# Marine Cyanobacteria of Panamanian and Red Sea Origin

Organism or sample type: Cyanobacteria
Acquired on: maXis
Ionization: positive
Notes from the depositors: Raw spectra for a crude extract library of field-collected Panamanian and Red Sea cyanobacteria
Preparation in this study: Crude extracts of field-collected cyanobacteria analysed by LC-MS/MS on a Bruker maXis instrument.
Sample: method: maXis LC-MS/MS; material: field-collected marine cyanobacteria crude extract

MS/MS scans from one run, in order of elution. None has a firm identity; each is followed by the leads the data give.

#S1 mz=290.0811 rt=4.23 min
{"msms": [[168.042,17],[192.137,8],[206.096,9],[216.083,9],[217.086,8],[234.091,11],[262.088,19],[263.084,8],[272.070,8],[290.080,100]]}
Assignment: C18H12NO3+; most likely C18H11NO3 as [M+H]+. No structure assigned.

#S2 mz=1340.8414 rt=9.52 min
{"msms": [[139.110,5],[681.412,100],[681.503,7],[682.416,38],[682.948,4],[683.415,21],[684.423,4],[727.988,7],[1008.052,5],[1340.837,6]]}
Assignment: Ion formula probably C84H116NaO12+. The selected precursor is its M+1 isotope peak.

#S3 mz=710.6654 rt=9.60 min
{"msms": [[135.116,12,"C10H15+"],[264.269,50,"C18H34N+"],[265.256,24,"C18H33O+"],[270.281,14,"C17H36NO+"],[282.280,100,"C18H36NO+"],[283.281,23],[300.290,53,"C18H38NO2+"],[692.657,42,"C44H86NO4+ (loss of H2O)"],[708.505,12],[710.665,99,"C44H88NO5+ (precursor)"]]}
Assignment: Probably Cer 44:1;O4, C44H87NO5, as [M+H]+.

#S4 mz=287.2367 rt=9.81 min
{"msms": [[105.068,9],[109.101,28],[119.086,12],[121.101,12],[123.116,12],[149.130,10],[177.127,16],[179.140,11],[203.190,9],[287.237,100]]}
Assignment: Ion formula probably C20H31O+.

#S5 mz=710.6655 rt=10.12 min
{"msms": [[264.269,26,"C18H34N+"],[265.252,14,"C18H33O+"],[270.281,8,"C17H36NO+"],[282.279,53,"C18H36NO+"],[283.280,7],[300.289,19,"C18H38NO2+"],[674.635,8],[692.654,19,"C44H86NO4+ (loss of H2O)"],[693.657,16],[710.664,100,"C44H88NO5+ (precursor)"]]}
Assignment: C44H88NO5+; most likely C44H87NO5 as [M+H]+. No structure assigned. Class: Sphingolipids.

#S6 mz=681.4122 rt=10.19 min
{"msms": [[109.101,6,"C8H13+"],[323.249,4],[527.311,7],[528.319,4],[603.379,8],[621.391,5,"C40H54NaO4+ (loss of C2H4O2)"],[663.396,5,"C42H56NaO5+ (loss of H2O)"],[678.565,5],[679.593,4],[681.413,100,"C42H58NaO6+ (precursor)"]]}
Assignment: Ion formula probably C42H58NaO6+. This spectrum alone may not be enough to confirm it.
Structure candidates for C42H58O6 [M+Na]+, most likely first: Fucoxanthin, CC(=O)OC1CC(C)(C)C(=C=CC(C)=CC=CC(C)=CC=CC=C(C)C=CC=C(C)C(=O)CC23OC2(C)CC(O)CC3(C)C)C(C)(O)C1, p=0.44; CC(=O)OC1CC(C)(C)C(=CCC(C)=CC=CC(C)=CC=CC=C(C)C=CC=C(C)C(=O)CC23OC2(C)CC(O)C2CC23C)C(C)(O)C1, p=0.04; CC(=O)OC1CC(C)(C)C(=CCC(C)=CC=CC(C)=CC=CC=C(C)C=CC=C(C)C(=O)CC23OC2(C)CC(O)CC32CC2)C(C)(O)C1, p=0.03; other, p=0.49

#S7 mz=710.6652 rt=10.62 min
{"msms": [[252.269,15,"C17H34N+"],[264.267,32,"C18H34N+"],[270.281,12,"C17H36NO+"],[282.280,93,"C18H36NO+"],[283.282,19],[300.290,32,"C18H38NO2+"],[301.298,10],[692.656,25,"C44H86NO4+ (loss of H2O)"],[693.661,21],[710.665,100,"C44H88NO5+ (precursor)"]]}
Assignment: C44H88NO5+; most likely C44H87NO5 as [M+H]+. No structure assigned. Class: Sphingolipids.

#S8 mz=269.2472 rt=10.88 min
{"msms": [[121.100,16,"C9H13+"],[125.096,25,"C8H13O+"],[135.116,29,"C10H15+"],[149.132,15],[163.149,28],[219.211,100,"C16H27+ (loss of CH6O2)"],[220.213,26],[223.204,16,"C15H27O+ (loss of C2H6O)"],[237.222,66,"C16H29O+ (loss of CH4O)"],[269.247,47,"C17H33O2+ (precursor)"]]}
Assignment: Ion formula C17H33O2+; adduct and structure open. Class: Fatty Acyls.

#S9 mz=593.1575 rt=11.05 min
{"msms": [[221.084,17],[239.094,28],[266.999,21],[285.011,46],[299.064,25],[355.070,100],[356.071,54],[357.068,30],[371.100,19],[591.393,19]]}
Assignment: Reads as siloxane background ion.

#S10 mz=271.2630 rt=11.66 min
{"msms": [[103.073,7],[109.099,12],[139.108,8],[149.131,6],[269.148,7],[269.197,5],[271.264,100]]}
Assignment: Ion formula probably C17H35O2+.

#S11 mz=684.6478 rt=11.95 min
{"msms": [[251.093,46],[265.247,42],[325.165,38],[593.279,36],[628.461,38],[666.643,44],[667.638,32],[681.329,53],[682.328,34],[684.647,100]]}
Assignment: Ion formula probably C42H86NO5+.

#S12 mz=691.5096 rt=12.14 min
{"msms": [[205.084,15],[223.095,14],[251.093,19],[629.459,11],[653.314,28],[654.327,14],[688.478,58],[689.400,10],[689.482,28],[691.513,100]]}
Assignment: Ion formula probably C39H72NaO8+. Another ion of the same compound would help confirm this.

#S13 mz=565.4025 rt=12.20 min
{"msms": [[133.065,100,"C9H9O+"],[137.098,20],[143.085,18,"C11H11+"],[157.102,29,"C12H13+"],[185.133,17,"C14H17+"],[203.144,62,"C14H19O+"],[215.145,22,"C15H19O+"],[361.255,17,"C26H33O+"],[363.270,20,"C26H35O+"],[565.404,36,"C40H53O2+ (precursor)"]]}
Assignment: [M+H]+ of C40H52O2; best candidate, uncertain: Canthaxanthin (Euglenanone), CC(C=CC=C(C)C=CC1=C(C)C(=O)CCC1(C)C)=CC=CC=C(C)C=CC=C(C)C=CC1=C(C)C(=O)CCC1(C)C.

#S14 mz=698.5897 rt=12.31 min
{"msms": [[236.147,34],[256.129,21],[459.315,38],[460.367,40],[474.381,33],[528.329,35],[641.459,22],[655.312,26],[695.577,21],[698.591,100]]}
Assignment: Ion formula probably C41H80NO7+. A better scan would help confirm this.

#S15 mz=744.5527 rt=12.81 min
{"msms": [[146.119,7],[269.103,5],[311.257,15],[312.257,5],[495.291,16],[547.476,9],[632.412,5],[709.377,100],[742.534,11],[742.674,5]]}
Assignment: Ion formula probably C41H79NO8P+. Much of the strong signal is not assigned to this ion.

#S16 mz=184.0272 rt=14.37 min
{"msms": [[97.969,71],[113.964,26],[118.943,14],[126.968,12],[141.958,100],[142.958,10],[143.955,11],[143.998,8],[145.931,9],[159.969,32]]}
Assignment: Reads as inorganic or metal-containing ion.
